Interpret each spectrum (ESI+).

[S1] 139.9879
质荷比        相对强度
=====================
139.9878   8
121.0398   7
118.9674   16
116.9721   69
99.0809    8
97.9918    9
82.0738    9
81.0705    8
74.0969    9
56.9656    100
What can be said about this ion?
Reads as inorganic or metal-containing ion. (p = 0.80). Eluted at 15.3 min.

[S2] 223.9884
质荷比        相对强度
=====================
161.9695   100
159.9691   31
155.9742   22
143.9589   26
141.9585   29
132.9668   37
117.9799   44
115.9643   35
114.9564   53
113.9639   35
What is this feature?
Reads as inorganic or metal-containing ion. (p = 0.80). Eluted at 15.5 min.

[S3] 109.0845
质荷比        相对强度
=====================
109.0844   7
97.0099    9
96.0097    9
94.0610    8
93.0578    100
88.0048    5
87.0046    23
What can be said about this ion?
[M+H]+ of C7H9N, probably N-Methylaniline, CNc1ccccc1. What was isolated is the M+1 isotope of that ion. (p = 0.77). Eluted at 15.6 min.

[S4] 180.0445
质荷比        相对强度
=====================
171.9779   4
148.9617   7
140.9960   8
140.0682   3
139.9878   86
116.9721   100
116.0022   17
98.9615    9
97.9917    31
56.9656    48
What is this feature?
Reads as inorganic or metal-containing ion. (p = 0.80). Eluted at 15.9 min.

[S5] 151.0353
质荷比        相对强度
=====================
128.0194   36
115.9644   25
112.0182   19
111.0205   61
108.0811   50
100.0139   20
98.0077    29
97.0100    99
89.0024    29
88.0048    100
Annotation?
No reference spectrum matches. Formula: undetermined. Eluted at 15.2 min.

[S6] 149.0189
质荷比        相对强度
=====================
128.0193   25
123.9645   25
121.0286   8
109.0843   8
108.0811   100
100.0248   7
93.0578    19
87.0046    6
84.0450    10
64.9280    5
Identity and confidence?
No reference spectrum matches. Formula: undetermined. Eluted at 15.4 min.

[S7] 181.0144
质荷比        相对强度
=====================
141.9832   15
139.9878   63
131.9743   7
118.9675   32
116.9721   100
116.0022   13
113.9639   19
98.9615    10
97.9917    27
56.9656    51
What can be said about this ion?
Reads as inorganic or metal-containing ion. (p = 0.80). Eluted at 15.5 min.

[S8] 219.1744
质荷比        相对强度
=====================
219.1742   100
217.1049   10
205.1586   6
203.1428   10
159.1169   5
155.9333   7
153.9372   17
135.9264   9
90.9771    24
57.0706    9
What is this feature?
Tentative composition C15H23O+. The call may need more than this one scan. Eluted at 15.3 min.

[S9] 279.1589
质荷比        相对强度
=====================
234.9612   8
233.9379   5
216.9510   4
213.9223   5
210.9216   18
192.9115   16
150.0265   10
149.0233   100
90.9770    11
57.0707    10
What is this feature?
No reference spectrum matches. Tentative formulas, best first: C16H23O4+ 0.21. Fragments with one fitting formula: 149.0233 C8H5O3+. Often a marker: 149.0233 (phthalate); isomers are possible. Eluted at 15.8 min.

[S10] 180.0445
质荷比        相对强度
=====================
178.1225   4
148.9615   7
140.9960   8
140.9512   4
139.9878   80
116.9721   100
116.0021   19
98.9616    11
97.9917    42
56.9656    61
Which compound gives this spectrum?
Reads as inorganic or metal-containing ion. (p = 0.80). Eluted at 15.5 min.

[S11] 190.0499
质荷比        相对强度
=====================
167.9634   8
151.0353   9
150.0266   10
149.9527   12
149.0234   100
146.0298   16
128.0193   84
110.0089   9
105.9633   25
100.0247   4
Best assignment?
Tentative composition C10H8NO3+. Much of the strong signal is not assigned to this ion. Eluted at 15.5 min.

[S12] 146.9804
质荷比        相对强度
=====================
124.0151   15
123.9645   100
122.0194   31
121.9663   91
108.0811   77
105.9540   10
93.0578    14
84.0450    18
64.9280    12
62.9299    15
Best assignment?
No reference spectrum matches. Formula: undetermined. Eluted at 15.2 min.

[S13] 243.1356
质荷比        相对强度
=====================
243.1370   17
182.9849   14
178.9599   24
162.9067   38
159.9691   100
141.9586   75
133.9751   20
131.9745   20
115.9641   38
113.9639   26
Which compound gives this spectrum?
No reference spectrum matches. Formula: undetermined. Eluted at 15.6 min.

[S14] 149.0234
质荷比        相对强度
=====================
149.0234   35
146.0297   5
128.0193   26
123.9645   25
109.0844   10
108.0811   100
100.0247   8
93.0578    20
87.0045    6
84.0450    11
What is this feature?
Tentative composition C8H5O3+. May be an in-source fragment. Much of the strong signal is not assigned to this ion. Eluted at 15.3 min.

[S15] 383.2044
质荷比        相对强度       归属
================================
383.2035   100        C18H32NaO7+ (precursor)
365.3200   9
343.1460   7
327.1392   12
297.0640   9
159.1169   5          C12H15+
157.1008   7          C12H13+
95.0860    6          C7H11+
90.9771    7
81.0705    32         C6H9+
Which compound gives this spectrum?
[M+Na]+ of C18H32O7; a weak lead is Tributyl citrate, CCCCOC(=O)CC(O)(CC(=O)OCCCC)C(=O)OCCCC or something close to it. The call may need more than this one scan. (p = 0.52). Eluted at 15.4 min.
Ranked candidates for C18H32O7 [M+Na]+: Tributyl citrate, CCCCOC(=O)CC(O)(CC(=O)OCCCC)C(=O)OCCCC 0.37; tris(2-methylpropyl) 2-hydroxypropane-1,2,3-tricarboxylate, CC(C)COC(=O)CC(O)(CC(=O)OCC(C)C)C(=O)OCC(C)C 0.06; dibutyl 2-(1-butylperoxyethenyl)-2-hydroxybutanedioate, C=C(OOCCCC)C(O)(CC(=O)OCCCC)C(=O)OCCCC 0.05; something else 0.52

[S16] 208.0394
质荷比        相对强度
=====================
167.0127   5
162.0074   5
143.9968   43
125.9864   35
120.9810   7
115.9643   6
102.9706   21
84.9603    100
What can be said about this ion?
Probably not a sample metabolite as such: calcium adduct ion, CaC7H10N3O2+. (p = 0.80). Eluted at 15.5 min.

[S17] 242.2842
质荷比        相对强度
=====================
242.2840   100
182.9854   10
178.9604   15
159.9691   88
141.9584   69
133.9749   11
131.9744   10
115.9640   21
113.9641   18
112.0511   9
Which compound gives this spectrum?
Reads as inorganic or metal-containing ion. (p = 0.80). Eluted at 15.3 min.

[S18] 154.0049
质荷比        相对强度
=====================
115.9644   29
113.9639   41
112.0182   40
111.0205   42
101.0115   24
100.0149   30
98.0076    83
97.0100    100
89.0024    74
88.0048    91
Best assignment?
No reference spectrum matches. Formula: undetermined. Eluted at 15.8 min.

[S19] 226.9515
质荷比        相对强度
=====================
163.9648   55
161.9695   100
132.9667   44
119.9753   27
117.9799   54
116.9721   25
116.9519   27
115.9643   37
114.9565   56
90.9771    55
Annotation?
Reads as inorganic or metal-containing ion. (p = 0.80). Eluted at 15.8 min.

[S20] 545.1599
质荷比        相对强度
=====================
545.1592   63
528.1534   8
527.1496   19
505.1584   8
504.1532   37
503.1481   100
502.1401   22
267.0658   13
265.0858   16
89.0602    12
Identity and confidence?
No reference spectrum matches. Formula: undetermined. Losses from the precursor: H2O to 527.1496. Fragments with one fitting formula: 89.0602 C4H9O2+. Eluted at 15.8 min.

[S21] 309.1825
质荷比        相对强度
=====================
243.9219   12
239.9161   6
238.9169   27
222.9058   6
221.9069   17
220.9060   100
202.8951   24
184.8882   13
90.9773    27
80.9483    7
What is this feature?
Composition C16H30KO3+; not identified further. Another ion of the same compound would help confirm this. Much of the strong signal is not assigned to this ion. Eluted at 15.2 min.

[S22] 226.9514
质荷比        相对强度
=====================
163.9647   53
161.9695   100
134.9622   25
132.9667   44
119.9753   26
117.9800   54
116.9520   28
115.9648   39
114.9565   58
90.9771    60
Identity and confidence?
Reads as inorganic or metal-containing ion. (p = 0.80). Eluted at 15.4 min.

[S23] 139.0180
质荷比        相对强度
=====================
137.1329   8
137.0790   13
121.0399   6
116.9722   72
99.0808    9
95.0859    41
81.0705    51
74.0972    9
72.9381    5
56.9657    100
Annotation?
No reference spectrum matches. Formula: undetermined. Eluted at 15.8 min.

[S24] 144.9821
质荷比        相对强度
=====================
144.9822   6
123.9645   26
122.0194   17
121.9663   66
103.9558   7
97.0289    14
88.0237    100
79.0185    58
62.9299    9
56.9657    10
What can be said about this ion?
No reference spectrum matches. Formula: undetermined. Eluted at 15.6 min.

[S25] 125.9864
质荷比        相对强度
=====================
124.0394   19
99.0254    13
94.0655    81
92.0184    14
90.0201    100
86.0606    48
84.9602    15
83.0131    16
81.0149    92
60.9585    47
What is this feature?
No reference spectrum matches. Formula: undetermined. Eluted at 15.5 min.

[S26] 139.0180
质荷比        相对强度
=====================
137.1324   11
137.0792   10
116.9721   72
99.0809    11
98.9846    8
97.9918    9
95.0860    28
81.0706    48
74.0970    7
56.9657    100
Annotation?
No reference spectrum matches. Formula: undetermined. Eluted at 15.4 min.

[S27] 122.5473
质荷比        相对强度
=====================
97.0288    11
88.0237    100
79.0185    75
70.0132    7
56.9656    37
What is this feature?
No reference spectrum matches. Formula: undetermined. Eluted at 15.6 min.

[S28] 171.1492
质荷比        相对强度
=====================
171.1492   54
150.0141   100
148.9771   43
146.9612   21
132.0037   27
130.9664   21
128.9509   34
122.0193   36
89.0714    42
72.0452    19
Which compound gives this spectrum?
Tentative composition C9H19N2O+. The call may need more than this one scan. Much of the strong signal is not assigned to this ion. Eluted at 15.4 min.

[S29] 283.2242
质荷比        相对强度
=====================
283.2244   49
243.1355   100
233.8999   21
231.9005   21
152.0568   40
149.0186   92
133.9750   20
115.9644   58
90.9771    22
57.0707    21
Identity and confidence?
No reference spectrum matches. Formula: undetermined. Eluted at 15.8 min.

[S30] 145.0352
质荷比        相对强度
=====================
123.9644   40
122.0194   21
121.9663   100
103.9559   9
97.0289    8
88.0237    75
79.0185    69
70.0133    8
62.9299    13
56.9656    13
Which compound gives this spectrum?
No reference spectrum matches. Formula: undetermined. Eluted at 15.7 min.

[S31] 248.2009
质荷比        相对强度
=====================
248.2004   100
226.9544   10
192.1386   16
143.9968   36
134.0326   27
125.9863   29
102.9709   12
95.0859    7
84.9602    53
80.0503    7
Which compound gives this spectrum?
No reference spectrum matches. Formula: undetermined. Losses from the precursor: C4H8 to 192.1386. Fragments with one fitting formula: 95.0859 C7H11+. Eluted at 15.8 min.

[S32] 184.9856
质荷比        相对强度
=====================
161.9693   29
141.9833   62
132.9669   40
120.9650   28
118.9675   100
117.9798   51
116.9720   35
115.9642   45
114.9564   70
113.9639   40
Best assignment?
Reads as inorganic or metal-containing ion. (p = 0.80). Eluted at 15.8 min.

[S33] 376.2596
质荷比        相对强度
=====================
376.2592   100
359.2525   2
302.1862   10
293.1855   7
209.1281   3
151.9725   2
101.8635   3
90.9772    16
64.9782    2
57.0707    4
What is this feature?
Tentative composition C21H34N3O3+. Eluted at 15.3 min.

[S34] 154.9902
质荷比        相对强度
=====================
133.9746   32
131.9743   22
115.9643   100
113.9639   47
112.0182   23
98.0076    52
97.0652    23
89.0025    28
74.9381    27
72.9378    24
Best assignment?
Reads as inorganic or metal-containing ion. (p = 0.80). Eluted at 15.5 min.

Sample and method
Organism: Streptomyces nojiriensis
Mass spectrometer: Q Exactive HF
Study design: Test upload of LC-MS data from Streptomyces nojiriensis, strain JCM3382, with three runs that appear to be replicates.
Sample: strain: JCM3382
Dataset: Test upload 20210730 test Data set
